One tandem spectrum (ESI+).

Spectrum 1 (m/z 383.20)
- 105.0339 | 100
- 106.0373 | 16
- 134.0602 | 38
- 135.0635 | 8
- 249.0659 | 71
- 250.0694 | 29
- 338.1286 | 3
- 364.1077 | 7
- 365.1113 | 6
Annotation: No confident match or formula. Elutes at 2222 s.

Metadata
Sample origin: Aspergillus terreus
Acquired on: Q Exactive
Title: FAC-MS A terreus
